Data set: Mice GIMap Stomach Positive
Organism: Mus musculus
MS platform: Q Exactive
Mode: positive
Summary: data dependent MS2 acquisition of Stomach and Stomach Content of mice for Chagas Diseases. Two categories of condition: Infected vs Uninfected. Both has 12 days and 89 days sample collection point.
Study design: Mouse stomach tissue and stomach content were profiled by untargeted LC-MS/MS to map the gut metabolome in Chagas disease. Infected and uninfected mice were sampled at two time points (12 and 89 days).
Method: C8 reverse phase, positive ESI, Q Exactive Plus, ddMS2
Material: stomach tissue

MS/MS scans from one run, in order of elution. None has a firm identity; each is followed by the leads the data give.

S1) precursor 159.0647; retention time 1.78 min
55.0180 (17) [C3H3O+], 55.9346 (88), 57.0337 (24) [C3H5O+], 67.0542 (56) [C5H7+ (C2H4O4 lost)], 69.0334 (56) [C4H5O+ (C3H6O3 lost)], 71.0490 (46) [C4H7O+ (C3H4O3 lost)], 72.9370 (32), 81.0333 (48) [C5H5O+ (C2H6O3 lost)], 83.0489 (29) [C5H7O+ (C2H4O3 lost)], 85.0282 (81) [C4H5O2+ (C3H6O2 lost)], 90.9474 (19), 95.0489 (59) [C6H7O+ (CH2O2 + H2O lost)], 95.0852 (21), 97.0282 (35) [C5H5O2+ (C2H6O2 lost)], 99.0438 (57) [C5H7O2+ (C2H4O2 lost)], 107.9502 (16), 111.0438 (18) [C6H7O2+ (CH4O2 lost)], 113.0230 (32) [C5H5O3+ (C2H6O lost)], 113.0594 (54) [C6H9O2+ (CH2O2 lost)], 117.0542 (30) [C5H9O3+ (C2H2O lost)], 123.0437 (37) [C7H7O2+ (2 H2O lost)], 128.9504 (70), 132.0804 (18), 135.9451 (39), 141.0179 (100), 141.0543 (49) [C7H9O3+ (H2O lost)], 146.9610 (16), 159.0651 (40) [C7H11O4+ precursor]
Best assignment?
Ion formula C7H11O4+; adduct and structure open.

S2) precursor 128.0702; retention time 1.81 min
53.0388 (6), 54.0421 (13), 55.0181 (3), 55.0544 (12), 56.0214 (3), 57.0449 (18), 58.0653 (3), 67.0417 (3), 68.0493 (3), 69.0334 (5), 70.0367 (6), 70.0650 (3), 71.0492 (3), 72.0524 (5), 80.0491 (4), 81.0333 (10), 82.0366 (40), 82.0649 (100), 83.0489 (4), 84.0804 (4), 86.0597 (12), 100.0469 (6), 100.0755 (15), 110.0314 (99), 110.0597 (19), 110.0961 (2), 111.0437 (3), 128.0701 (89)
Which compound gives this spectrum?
Ion formula C6H10NO2+; adduct and structure open.

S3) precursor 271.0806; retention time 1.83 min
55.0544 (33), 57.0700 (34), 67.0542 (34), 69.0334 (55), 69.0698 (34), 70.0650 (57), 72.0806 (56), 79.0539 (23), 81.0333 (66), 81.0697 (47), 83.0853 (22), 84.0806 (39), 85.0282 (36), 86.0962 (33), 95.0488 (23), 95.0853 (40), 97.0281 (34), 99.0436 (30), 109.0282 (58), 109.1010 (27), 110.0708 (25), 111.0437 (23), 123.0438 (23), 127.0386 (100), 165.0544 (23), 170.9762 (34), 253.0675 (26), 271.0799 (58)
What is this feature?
Mass differences fit C6H10O5 to 109.0282, C6H8O6 to 95.0488. Small ions: 127.0386 C6H7O3+, 123.0438 C7H7O2+, 111.0437 C6H7O2+, 110.0708 C5H8N3+, 109.1010 C8H13+, 109.0282 C6H5O2+, 99.0436 C5H7O2+, 97.0281 C5H5O2+, 95.0853 C7H11+, 95.0488 C6H7O+, 85.0282 C4H5O2+, 84.0806 C5H10N+, 83.0853 C6H11+, 81.0697 C6H9+, 81.0333 C5H5O+, 79.0539 C6H7+, 70.0650 C4H8N+, 69.0698 C5H9+, 69.0334 C4H5O+, 67.0542 C5H7+, 57.0700 C4H9+, 55.0544 C4H7+. No formula scored well. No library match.

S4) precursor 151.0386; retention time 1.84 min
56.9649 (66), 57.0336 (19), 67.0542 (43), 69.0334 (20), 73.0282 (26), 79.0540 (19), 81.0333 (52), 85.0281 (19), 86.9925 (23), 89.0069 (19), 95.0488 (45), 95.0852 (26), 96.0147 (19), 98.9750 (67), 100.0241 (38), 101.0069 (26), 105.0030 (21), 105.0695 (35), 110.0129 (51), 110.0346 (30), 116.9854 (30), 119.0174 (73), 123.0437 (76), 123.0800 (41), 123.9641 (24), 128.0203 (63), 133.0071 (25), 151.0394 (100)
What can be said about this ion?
Ion formula C8H7O3+; adduct and structure open. Another ion of the same compound would help confirm this.

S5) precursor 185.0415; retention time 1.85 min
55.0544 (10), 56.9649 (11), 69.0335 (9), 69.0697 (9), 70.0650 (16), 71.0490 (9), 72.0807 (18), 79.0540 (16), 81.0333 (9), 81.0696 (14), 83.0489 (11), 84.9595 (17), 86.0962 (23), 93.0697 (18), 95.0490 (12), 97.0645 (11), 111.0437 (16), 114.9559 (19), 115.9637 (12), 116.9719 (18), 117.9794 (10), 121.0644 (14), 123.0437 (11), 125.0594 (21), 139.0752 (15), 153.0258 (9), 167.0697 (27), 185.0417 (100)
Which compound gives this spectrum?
Small ions: 83.0489 C5H7O+, 71.0490 C4H7O+, 69.0335 C4H5O+, 55.0544 C4H7+. No formula scored well. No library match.

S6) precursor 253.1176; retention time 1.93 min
55.0545 (25) [C4H7+], 67.0542 (37) [C5H7+], 69.0334 (31) [C4H5O+], 70.0650 (40) [C4H8N+], 79.0542 (27) [C6H7+], 81.0334 (58) [C5H5O+], 81.0697 (55) [C6H9+], 84.0806 (24) [C5H10N+], 85.0282 (24) [C4H5O2+], 91.0540 (29) [C7H7+], 95.0854 (42) [C7H11+], 97.0282 (30) [C5H5O2+], 105.0700 (27) [C8H9+], 107.0487 (27) [C7H7O+], 109.0282 (28) [C6H5O2+], 109.1009 (24) [C8H13+], 121.0282 (47) [C7H5O2+], 123.0437 (22) [C7H7O2+], 127.0387 (77) [C6H7O3+], 137.0592 (24) [C8H9O2+], 139.0386 (30) [C7H7O3+], 162.0544 (100) [C9H8NO2+ (C3H9NO2 lost)], 163.0384 (22) [C9H7O3+ (C3H10N2O lost)], 165.0542 (28) [C9H9O3+ (C3H8N2O lost)], 193.0493 (30) [C10H9O4+ (C2H8N2 lost)], 207.0650 (43) [C11H11O4+ (CH6N2 lost)], 208.0600 (54) [C10H10NO4+ (C2H7N lost)], 235.0591 (46)
Annotation?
[M+H]+ of C12H16N2O4; a weak lead is Ser-phe, NC(CO)C(=O)NC(Cc1ccccc1)C(=O)O or something close to it. Likely class: Carboxylic acids and derivatives. This scan alone may not settle the call.
Ranked candidates for C12H16N2O4 [M+H]+: 66% Ser-phe, NC(CO)C(=O)NC(Cc1ccccc1)C(=O)O; 34% not listed

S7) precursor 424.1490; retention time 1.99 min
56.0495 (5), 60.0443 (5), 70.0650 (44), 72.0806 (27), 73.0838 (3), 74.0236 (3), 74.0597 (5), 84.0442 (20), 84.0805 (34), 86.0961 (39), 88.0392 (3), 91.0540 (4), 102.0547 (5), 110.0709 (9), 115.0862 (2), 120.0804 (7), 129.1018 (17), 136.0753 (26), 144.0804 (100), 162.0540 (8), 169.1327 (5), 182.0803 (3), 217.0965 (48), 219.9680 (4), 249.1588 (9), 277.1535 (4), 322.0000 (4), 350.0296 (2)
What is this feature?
Ranked ion formulas (unconfirmed): C22H22N3O6+ (94% of fragment height). The first would be C22H21N3O6 as [M+H]+. Under C22H22N3O6+: assigned ions: 217.0965 C12H13N2O2+, 162.0540 C9H8NO2+, 144.0804 C10H10N+, 136.0753 C8H10NO+, 129.1018 C6H13N2O+, 120.0804 C8H10N+, 110.0709 C5H8N3+, 102.0547 C4H8NO2+, 86.0961 C5H12N+, 84.0805 C5H10N+, 84.0442 C4H6NO+, 74.0597 C3H8NO+, 72.0806 C4H10N+, 70.0650 C4H8N+, 60.0443 C2H6NO+, 56.0495 C3H6N+. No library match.

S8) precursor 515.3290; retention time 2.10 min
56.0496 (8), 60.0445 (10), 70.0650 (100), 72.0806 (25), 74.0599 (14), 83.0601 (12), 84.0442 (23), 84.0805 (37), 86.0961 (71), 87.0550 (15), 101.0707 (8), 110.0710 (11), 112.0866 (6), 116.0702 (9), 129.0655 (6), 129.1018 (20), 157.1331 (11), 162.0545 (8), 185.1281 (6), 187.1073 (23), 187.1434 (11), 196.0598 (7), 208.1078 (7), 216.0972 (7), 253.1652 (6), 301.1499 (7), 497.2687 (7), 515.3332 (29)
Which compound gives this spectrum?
Small ions: 157.1331 C8H17N2O+, 129.1018 C6H13N2O+, 129.0655 C5H9N2O2+, 116.0702 C5H10NO2+, 112.0866 C5H10N3+, 110.0710 C5H8N3+, 101.0707 C4H9N2O+, 87.0550 C3H7N2O+, 86.0961 C5H12N+, 84.0805 C5H10N+, 84.0442 C4H6NO+, 83.0601 C4H7N2+, 74.0599 C3H8NO+, 72.0806 C4H10N+, 70.0650 C4H8N+, 60.0445 C2H6NO+, 56.0496 C3H6N+. No formula scored well. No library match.

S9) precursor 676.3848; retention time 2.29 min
55.0544 (8) [C4H7+], 60.0445 (7) [C2H6NO+], 70.0650 (34) [C4H8N+], 72.0806 (100) [C4H10N+], 74.0598 (5) [C3H8NO+], 83.0601 (3), 84.0441 (8) [C4H6NO+], 86.0961 (14) [C5H12N+], 98.0961 (3), 101.0707 (4), 131.0811 (4) [C5H11N2O2+], 141.0654 (3), 141.1017 (3), 159.0760 (5) [C6H11N2O3+], 159.1123 (8) [C7H15N2O2+], 169.0966 (4), 171.0758 (6) [C7H11N2O3+], 173.1280 (6) [C8H17N2O2+], 187.1072 (4), 229.1539 (9) [C11H21N2O3+], 240.1334 (8) [C11H18N3O3+], 252.1333 (3), 270.1442 (5) [C12H20N3O4+], 410.2009 (7), 428.2123 (6), 509.2702 (9) [C22H41N2O11+], 527.2808 (8) [C23H39N6O8+], 545.2917 (3)
Which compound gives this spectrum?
Best ion formula, uncertain: C29H54N7O11+.

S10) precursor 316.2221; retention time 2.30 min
55.0544 (5) [C4H7+], 56.0496 (1), 69.0697 (2), 70.0650 (16) [C4H8N+], 72.0806 (59) [C4H10N+], 81.0697 (4) [C6H9+], 84.0442 (4) [C4H6NO+], 84.0806 (2), 85.0282 (2), 86.0961 (100) [C5H12N+], 99.0802 (3), 109.0281 (1), 120.0805 (6) [C8H10N+], 128.0703 (2), 130.0649 (1), 130.0859 (4) [C6H12NO2+], 132.0804 (2), 132.1015 (7) [C6H14NO2+], 143.1175 (19) [C7H15N2O+], 146.1171 (41) [C7H16NO2+], 157.1331 (25) [C8H17N2O+], 159.0912 (4), 170.0595 (3), 171.1123 (15) [C8H15N2O2+], 185.1279 (20) [C9H17N2O2+], 203.1385 (6) [C9H19N2O3+], 217.1541 (11) [C10H21N2O3+ (C5H9NO lost)], 299.1384 (2)
Identity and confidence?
Ion C15H30N3O4+, likely [M+H]+ of C15H29N3O4; structure open.

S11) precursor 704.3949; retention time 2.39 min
56.0496 (3), 60.0445 (6) [C2H6NO+], 70.0650 (100) [C4H8N+], 72.0806 (5) [C4H10N+], 83.0601 (4), 84.0441 (13) [C4H6NO+], 84.0805 (3), 86.0961 (28) [C5H12N+], 98.0597 (3), 101.0707 (5) [C4H9N2O+], 104.0525 (2), 105.0654 (4), 110.0709 (6) [C5H8N3+], 115.0862 (3), 120.0804 (24) [C8H10N+], 129.0654 (3), 169.1329 (3), 183.1487 (6) [C10H19N2O+], 197.1279 (5) [C10H17N2O2+], 211.1434 (4) [C11H19N2O2+], 216.0972 (3), 217.1329 (13) [C13H17N2O+], 242.1491 (5) [C11H20N3O3+], 245.1278 (6) [C14H17N2O2+], 332.1595 (2), 350.1698 (5) [C17H24N3O5+], 358.2106 (2), 704.3967 (4) [C34H54N7O9+ precursor]
Best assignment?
[M+H]+ of C34H53N7O9; a weak lead is CC(C)CC(N)C(=O)N1CCCC1C(=O)NC(Cc1ccccc1)C(=O)NC(CO)C(=O)NC(CCC(N)=O)C(=O)NC(CC(C)C)C(=O)O or something close to it. Likely class: Polypeptides.
Ranked candidates for C34H53N7O9 [M+H]+: 55% CC(C)CC(N)C(=O)N1CCCC1C(=O)NC(Cc1ccccc1)C(=O)NC(CO)C(=O)NC(CCC(N)=O)C(=O)NC(CC(C)C)C(=O)O; 3% CCC(C)C(NC(=O)C(CCC(N)=O)NC(=O)C(CO)NC(=O)C(Cc1ccccc1)NC(=O)C1CCCN1C(=O)C(N)CC(C)C)C(=O)O (in silico); 42% not listed

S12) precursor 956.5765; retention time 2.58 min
70.0649 (100) [C4H8N+], 75.0550 (2), 84.0805 (2), 86.0960 (42) [C5H12N+], 120.0803 (3), 143.1173 (9) [C7H15N2O+], 155.0808 (2), 157.0965 (7) [C7H13N2O2+], 167.0808 (2), 171.1120 (3), 183.1485 (35) [C10H19N2O+], 185.0914 (4) [C8H13N2O3+], 201.1226 (2), 211.1432 (16) [C11H19N2O2+], 211.1796 (2), 228.1697 (2), 268.1643 (2), 279.1693 (2), 280.1644 (5) [C14H22N3O3+], 298.1748 (10) [C14H24N3O4+], 376.2214 (10) [C20H30N3O4+], 463.2528 (5), 468.2801 (2), 553.3694 (2), 563.3528 (2), 581.3633 (13), 673.3880 (18), 786.4717 (2)
Which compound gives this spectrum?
Best ion formula, uncertain: C48H78N9O11+.

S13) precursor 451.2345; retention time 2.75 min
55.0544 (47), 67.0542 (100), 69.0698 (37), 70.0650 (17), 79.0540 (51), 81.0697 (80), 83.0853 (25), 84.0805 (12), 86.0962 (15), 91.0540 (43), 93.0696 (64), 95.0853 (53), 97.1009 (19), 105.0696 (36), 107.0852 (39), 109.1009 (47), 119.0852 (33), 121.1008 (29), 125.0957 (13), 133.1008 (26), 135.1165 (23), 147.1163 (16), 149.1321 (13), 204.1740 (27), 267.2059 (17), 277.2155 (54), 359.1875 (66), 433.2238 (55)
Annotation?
Mass differences fit H2O to 433.2238. Ranked ion formulas (unconfirmed): C23H36N2O5P+ (100% of fragment height); C24H36ClN2O4+ (100% of fragment height). The first would be C23H35N2O5P as [M+H]+. Under C23H36N2O5P+: assigned ions: 433.2238 C23H34N2O4P+, 277.2155 C18H29O2+, 267.2059 C15H27N2O2+, 204.1740 C14H22N+, 149.1321 C11H17+, 147.1163 C11H15+, 135.1165 C10H15+, 133.1008 C10H13+, 125.0957 C8H13O+, 121.1008 C9H13+, 119.0852 C9H11+, 109.1009 C8H13+, 107.0852 C8H11+, 105.0696 C8H9+, 97.1009 C7H13+, 95.0853 C7H11+, 93.0696 C7H9+, 91.0540 C7H7+, 86.0962 C5H12N+, 84.0805 C5H10N+, 83.0853 C6H11+, 81.0697 C6H9+, 79.0540 C6H7+, 70.0650 C4H8N+, 69.0698 C5H9+, 67.0542 C5H7+, 55.0544 C4H7+. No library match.

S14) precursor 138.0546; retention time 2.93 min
55.0544 (1), 65.0385 (7) [C5H5+ (C2H3NO2 lost)], 67.0414 (2), 67.0542 (13) [C5H7+ (C2HNO2 lost)], 68.0492 (4), 69.0333 (5) [C4H5O+ (C3H3NO lost)], 80.0491 (4), 81.0332 (2), 82.0649 (23) [C5H8N+ (C2O2 lost)], 83.0489 (12) [C5H7O+ (C2HNO lost)], 91.0539 (6), 92.0492 (5) [C6H6N+ (CH2O2 lost)], 93.0695 (11), 94.0282 (1), 94.0649 (1), 95.0488 (10) [C6H7O+ (HNCO lost)], 95.0600 (2), 96.0441 (20) [C5H6NO+ (C2H2O lost)], 96.0806 (1), 103.0542 (6), 109.0519 (4), 110.0597 (34) [C6H8NO+ (CO lost)], 110.0958 (3), 120.0445 (13) [C7H6NO+ (H2O lost)], 120.0805 (3), 121.0277 (2), 121.0645 (100), 138.0559 (73) [C7H8NO2+ precursor]
Annotation?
Ion formula C7H8NO2+; adduct and structure open. May be an in-source fragment.

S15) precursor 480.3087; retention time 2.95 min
55.0545 (13) [C4H7+], 57.0337 (5) [C3H5O+], 57.0701 (6) [C4H9+], 60.0809 (4), 62.0601 (12) [C2H8NO+], 67.0542 (12) [C5H7+], 69.0698 (18) [C5H9+], 79.0541 (5) [C6H7+], 81.0697 (12) [C6H9+], 83.0853 (12) [C6H11+], 86.0962 (17) [C5H12N+], 93.0697 (7) [C7H9+], 95.0853 (12) [C7H11+], 97.1009 (7) [C7H13+], 98.9840 (4) [H4O4P+], 104.1067 (17) [C5H14NO+], 107.0853 (6) [C8H11+], 109.1010 (6) [C8H13+], 121.1009 (6) [C9H13+], 124.9996 (10) [C2H6O4P+], 126.0218 (8), 135.1164 (5) [C10H15+], 155.0101 (3), 184.0729 (10) [C5H15NO4P+], 308.2942 (7) [C20H38NO+], 337.2501 (4) [C17H38O4P+], 339.2883 (100) [C21H39O3+], 462.2684 (6)
Best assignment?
Best ion formula, uncertain: C23H47NO7P+. Likely class: Glycerophospholipids. This scan alone may not settle the call.

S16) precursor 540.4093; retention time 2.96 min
57.0337 (100) [C3H5O+], 59.0493 (42) [C3H7O+], 67.0542 (5) [C5H7+], 69.0699 (3), 70.0648 (7), 72.0806 (7), 79.0539 (3), 81.0698 (11) [C6H9+], 86.0962 (39), 91.0544 (9) [C7H7+], 93.0697 (3), 97.0644 (3), 99.0802 (22) [C6H11O+], 101.0957 (7) [C6H13O+], 104.1066 (26), 115.0752 (14) [C6H11O2+], 117.0905 (8) [C6H13O2+], 119.0851 (6) [C9H11+], 124.9994 (3), 131.0851 (3), 132.1015 (14), 157.1018 (3), 157.1218 (55) [C9H17O2+], 175.1325 (5) [C9H19O3+], 184.0730 (6), 215.1639 (8) [C12H23O3+], 223.1472 (5) [C17H19+], 240.1749 (4) [C17H22N+]
What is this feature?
Best ion formula, uncertain: C27H58NO9+.

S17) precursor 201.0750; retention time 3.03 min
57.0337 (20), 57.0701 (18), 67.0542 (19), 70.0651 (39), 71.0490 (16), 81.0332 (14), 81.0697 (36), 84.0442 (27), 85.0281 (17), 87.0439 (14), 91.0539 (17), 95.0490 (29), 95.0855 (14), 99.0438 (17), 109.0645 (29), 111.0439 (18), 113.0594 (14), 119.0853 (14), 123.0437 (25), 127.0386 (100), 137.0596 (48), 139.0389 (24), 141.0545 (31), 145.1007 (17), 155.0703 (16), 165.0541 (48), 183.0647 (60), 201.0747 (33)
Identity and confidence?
Mass differences fit H2O to 183.0647, 2 H2O to 165.0541, C2H4O2 to 141.0545, CH2O2 + H2O to 137.0596. Small ions: 155.0703 C8H11O3+, 141.0545 C7H9O3+, 139.0389 C7H7O3+, 137.0596 C8H9O2+, 127.0386 C6H7O3+, 123.0437 C7H7O2+, 113.0594 C6H9O2+, 111.0439 C6H7O2+, 109.0645 C7H9O+, 99.0438 C5H7O2+, 95.0855 C7H11+, 95.0490 C6H7O+, 91.0539 C7H7+, 87.0439 C4H7O2+, 85.0281 C4H5O2+, 84.0442 C4H6NO+, 81.0697 C6H9+, 81.0332 C5H5O+, 71.0490 C4H7O+, 70.0651 C4H8N+, 67.0542 C5H7+, 57.0701 C4H9+, 57.0337 C3H5O+. No formula scored well. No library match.

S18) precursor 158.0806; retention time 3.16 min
55.0545 (4) [C4H7+], 56.0496 (33) [C3H6N+], 57.0701 (5) [C4H9+], 58.0653 (4) [C3H8N+], 60.0444 (4) [C2H6NO+ (C5H6O2 lost)], 67.0542 (6) [C5H7+ (C2H5NO3 lost)], 69.0333 (8) [C4H5O+ (C3H7NO2 lost)], 69.0698 (15) [C5H9+ (C2H3NO3 lost)], 70.0650 (38) [C4H8N+ (C3H4O3 lost)], 71.0491 (6) [C4H7O+ (C3H5NO2 lost)], 84.0442 (41) [C4H6NO+ (C3H6O2 lost)], 84.0806 (17) [C5H10N+ (C2H2O3 lost)], 86.0962 (36) [C5H12N+ (C2O3 lost)], 95.0489 (6) [C6H7O+ (CH5NO2 lost)], 95.0854 (5), 96.0441 (23) [C5H6NO+ (C2H6O2 lost)], 98.0598 (15) [C5H8NO+ (C2H4O2 lost)], 99.0439 (10) [C5H7O2+ (C2H5NO lost)], 102.0547 (22) [C4H8NO2+ (C3H4O lost)], 102.0910 (11) [C5H12NO+ (C2O2 lost)], 112.0754 (70) [C6H10NO+ (CH2O2 lost)], 112.1118 (100), 116.0702 (13) [C5H10NO2+ (C2H2O lost)], 130.0650 (6), 130.0860 (5) [C6H12NO2+ (CO lost)], 130.1224 (7), 140.0702 (18) [C7H10NO2+ (H2O lost)], 158.0806 (58) [C7H12NO3+ precursor]
What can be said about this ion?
Ion formula C7H12NO3+; adduct and structure open.

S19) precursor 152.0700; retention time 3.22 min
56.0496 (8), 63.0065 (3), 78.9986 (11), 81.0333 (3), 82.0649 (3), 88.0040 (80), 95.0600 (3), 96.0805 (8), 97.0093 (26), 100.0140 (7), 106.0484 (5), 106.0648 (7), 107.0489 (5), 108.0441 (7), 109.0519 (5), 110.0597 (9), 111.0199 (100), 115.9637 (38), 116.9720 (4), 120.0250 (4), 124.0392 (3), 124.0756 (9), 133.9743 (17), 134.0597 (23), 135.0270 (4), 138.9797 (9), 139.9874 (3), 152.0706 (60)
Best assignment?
Best ion formula, uncertain: C8H10NO2+. Some main peaks are unassigned, so the spectrum may be mixed.
